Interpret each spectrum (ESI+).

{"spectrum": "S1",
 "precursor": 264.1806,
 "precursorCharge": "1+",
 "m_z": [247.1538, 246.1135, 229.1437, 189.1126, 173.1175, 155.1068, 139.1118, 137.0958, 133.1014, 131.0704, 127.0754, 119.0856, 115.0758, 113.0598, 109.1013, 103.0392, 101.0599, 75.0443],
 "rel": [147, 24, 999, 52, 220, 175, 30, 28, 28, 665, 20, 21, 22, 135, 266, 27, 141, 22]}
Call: C12H26NO5+; most likely C12H22O5 as [M+NH4]+. No structure assigned. A better scan would help confirm this. RT = 5.6 min.
Peaks:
- 247.1538 = C12H23O5+ (loss of NH3)
- 229.1437 = C12H21O4+ (loss of H2O + NH3)
- 189.1126 = C9H17O4+ (loss of C3H9NO)
- 173.1175 = C9H17O3+ (loss of C3H9NO2)
- 155.1068 = C9H15O2+
- 131.0704 = C6H11O3+
- 113.0598 = C6H9O2+
- 109.1013 = C8H13+
- 101.0599 = C5H9O2+

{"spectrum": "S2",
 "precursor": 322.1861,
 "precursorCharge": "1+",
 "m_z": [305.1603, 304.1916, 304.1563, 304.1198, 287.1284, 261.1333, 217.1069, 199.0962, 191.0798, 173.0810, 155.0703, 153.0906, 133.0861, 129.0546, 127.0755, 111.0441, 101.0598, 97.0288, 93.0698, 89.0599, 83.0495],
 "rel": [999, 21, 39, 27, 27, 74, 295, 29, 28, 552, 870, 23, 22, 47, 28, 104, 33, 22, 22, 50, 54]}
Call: Tentatively 1,4,7,10,13-pentaoxacyclononadecane-14,19-dione, O=C1CCCCC(=O)OCCOCCOCCOCCO1 (C14H24O7, [M+NH4]+). RT = 5.6 min.
Ranked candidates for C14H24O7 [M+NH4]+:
- 1,4,7,10,13-pentaoxacyclononadecane-14,19-dione, O=C1CCCCC(=O)OCCOCCOCCOCCO1 (0.52)
- something else (0.48)
Peaks:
- 305.1603 = C14H25O7+ (loss of NH3)
- 261.1333 = C12H21O6+ (loss of C2H7NO)
- 217.1069 = C10H17O5+
- 173.0810 = C8H13O4+
- 155.0703 = C8H11O3+
- 129.0546 = C6H9O3+
- 111.0441 = C6H7O2+
- 89.0599 = C4H9O2+
- 83.0495 = C5H7O+

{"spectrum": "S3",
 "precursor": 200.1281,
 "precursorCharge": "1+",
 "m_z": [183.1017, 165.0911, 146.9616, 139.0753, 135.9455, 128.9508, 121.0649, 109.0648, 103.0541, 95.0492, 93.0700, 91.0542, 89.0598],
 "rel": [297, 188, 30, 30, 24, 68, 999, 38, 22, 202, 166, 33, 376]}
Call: Tentatively 2-(2-phenoxyethoxy)ethanol, OCCOCCOc1ccccc1 (C10H14O3, [M+NH4]+). RT = 5.6 min.
Ranked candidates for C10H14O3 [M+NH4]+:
- 2-(2-phenoxyethoxy)ethanol, OCCOCCOc1ccccc1 (0.66)
- something else (0.34)
Peaks:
- 183.1017 = C10H15O3+ (loss of NH3)
- 165.0911 = C10H13O2+ (loss of H2O + NH3)
- 121.0649 = C8H9O+ (loss of C2H9NO2)
- 95.0492 = C6H7O+
- 93.0700 = C7H9+
- 89.0598 = C4H9O2+

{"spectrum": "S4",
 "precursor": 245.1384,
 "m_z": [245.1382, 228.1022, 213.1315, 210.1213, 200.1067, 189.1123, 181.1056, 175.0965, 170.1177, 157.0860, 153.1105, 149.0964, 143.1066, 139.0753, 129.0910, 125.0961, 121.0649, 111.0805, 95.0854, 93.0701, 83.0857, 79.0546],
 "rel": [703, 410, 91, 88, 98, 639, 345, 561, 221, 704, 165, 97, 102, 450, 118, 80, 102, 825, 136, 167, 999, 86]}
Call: C12H21O5+; most likely C12H20O5 as [M+H]+. No structure assigned. RT = 5.7 min.
Peaks:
- 245.1382 = C12H21O5+ (precursor)
- 189.1123 = C9H17O4+ (loss of C3H4O)
- 175.0965 = C8H15O4+ (loss of C4H6O)
- 157.0860 = C8H13O3+ (loss of C4H8O2)
- 149.0964 = C10H13O+ (loss of C2H8O4)
- 143.1066 = C8H15O2+
- 139.0753 = C8H11O2+
- 129.0910 = C7H13O2+
- 125.0961 = C8H13O+
- 121.0649 = C8H9O+
- 111.0805 = C7H11O+
- 95.0854 = C7H11+
- 93.0701 = C7H9+
- 83.0857 = C6H11+
- 79.0546 = C6H7+

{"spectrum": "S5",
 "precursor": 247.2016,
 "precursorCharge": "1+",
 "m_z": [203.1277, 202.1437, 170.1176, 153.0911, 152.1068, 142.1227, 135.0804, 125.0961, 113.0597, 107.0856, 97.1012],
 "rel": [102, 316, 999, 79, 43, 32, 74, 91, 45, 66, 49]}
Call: Ion formula probably C12H27N2O3+. RT = 5.7 min.
Peaks:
- 202.1437 = C10H20NO3+ (loss of C2H7N)
- 170.1176 = C9H16NO2+ (loss of C3H11NO)
- 152.1068 = C9H14NO+ (loss of C3H13NO2)
- 135.0804 = C9H11O+
- 125.0961 = C8H13O+
- 113.0597 = C6H9O2+
- 107.0856 = C8H11+
- 97.1012 = C7H13+

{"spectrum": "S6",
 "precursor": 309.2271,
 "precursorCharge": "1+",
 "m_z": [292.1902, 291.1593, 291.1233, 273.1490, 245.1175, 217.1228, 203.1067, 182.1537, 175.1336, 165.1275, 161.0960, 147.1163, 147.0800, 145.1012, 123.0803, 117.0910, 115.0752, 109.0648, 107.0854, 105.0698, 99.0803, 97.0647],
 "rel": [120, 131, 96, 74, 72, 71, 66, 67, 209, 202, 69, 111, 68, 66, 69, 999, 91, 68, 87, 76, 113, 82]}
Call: Ion formula probably C15H33O6+. RT = 5.7 min.
Ranked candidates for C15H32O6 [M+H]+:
- PPG (5), CC(O)COC(C)COC(C)COC(C)COC(C)CO (0.19)
- CC(O)COC(C)COCC(C)OCC(C)OCC(C)O (0.07)
- CC(O)COCC(C)OC(C)COCC(C)OC(C)CO (0.04)
- something else (0.70)
Peaks:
- 175.1336 = C9H19O3+
- 165.1275 = C11H17O+
- 161.0960 = C11H13O+
- 147.1163 = C11H15+
- 147.0800 = C10H11O+
- 145.1012 = C11H13+
- 123.0803 = C8H11O+
- 117.0910 = C6H13O2+
- 115.0752 = C6H11O2+
- 109.0648 = C7H9O+
- 107.0854 = C8H11+
- 105.0698 = C8H9+
- 99.0803 = C6H11O+
- 97.0647 = C6H9O+

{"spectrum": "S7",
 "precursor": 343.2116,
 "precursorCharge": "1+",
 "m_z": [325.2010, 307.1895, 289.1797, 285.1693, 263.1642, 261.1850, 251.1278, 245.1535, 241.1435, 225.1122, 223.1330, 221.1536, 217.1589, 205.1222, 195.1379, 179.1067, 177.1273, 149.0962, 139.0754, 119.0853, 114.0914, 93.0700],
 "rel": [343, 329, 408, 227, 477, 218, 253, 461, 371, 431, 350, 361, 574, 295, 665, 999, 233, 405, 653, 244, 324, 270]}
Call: C18H31O6+; most likely C18H30O6 as [M+H]+. No structure assigned. RT = 5.7 min.
Peaks:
- 325.2010 = C18H29O5+ (loss of H2O)
- 289.1797 = C18H25O3+ (loss of 3 H2O)
- 285.1693 = C15H25O5+ (loss of C3H6O)
- 263.1642 = C16H23O3+ (loss of C2H8O3)
- 261.1850 = C17H25O2+ (loss of CH6O4)
- 245.1535 = C16H21O2+ (loss of C2H10O4)
- 241.1435 = C13H21O4+
- 225.1122 = C12H17O4+
- 223.1330 = C13H19O3+
- 221.1536 = C14H21O2+
- 217.1589 = C15H21O+
- 195.1379 = C12H19O2+
- 179.1067 = C11H15O2+
- 177.1273 = C12H17O+
- 149.0962 = C10H13O+
- 139.0754 = C8H11O2+
- 119.0853 = C9H11+
- 93.0700 = C7H9+

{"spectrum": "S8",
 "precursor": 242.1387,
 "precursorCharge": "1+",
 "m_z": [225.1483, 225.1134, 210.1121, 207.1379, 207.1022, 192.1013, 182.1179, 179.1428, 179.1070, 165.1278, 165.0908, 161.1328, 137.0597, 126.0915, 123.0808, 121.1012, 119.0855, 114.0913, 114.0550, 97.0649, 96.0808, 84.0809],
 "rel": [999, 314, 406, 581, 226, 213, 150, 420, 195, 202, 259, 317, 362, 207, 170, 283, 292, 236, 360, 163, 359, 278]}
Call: Ion formula probably C12H20NO4+. RT = 5.7 min.
Peaks:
- 210.1121 = C11H16NO3+ (loss of CH4O)
- 207.1022 = C12H15O3+ (loss of H2O + NH3)
- 192.1013 = C11H14NO2+ (loss of CH6O2)
- 182.1179 = C10H16NO2+ (loss of C2H4O2)
- 179.1070 = C11H15O2+ (loss of CH5NO2)
- 165.1278 = C11H17O+ (loss of CH3NO3)
- 165.0908 = C10H13O2+ (loss of C2H7NO2)
- 137.0597 = C8H9O2+
- 126.0915 = C7H12NO+
- 123.0808 = C8H11O+
- 121.1012 = C9H13+
- 119.0855 = C9H11+
- 114.0913 = C6H12NO+
- 114.0550 = C5H8NO2+
- 97.0649 = C6H9O+
- 96.0808 = C6H10N+
- 84.0809 = C5H10N+

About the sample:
Source given for the study: environmental samples
Acquired on: Q Exactive
Setting: coral reef
Material: reef water dissolved organic matter
Project: Moorea2021 Diel PearlJam Recharge
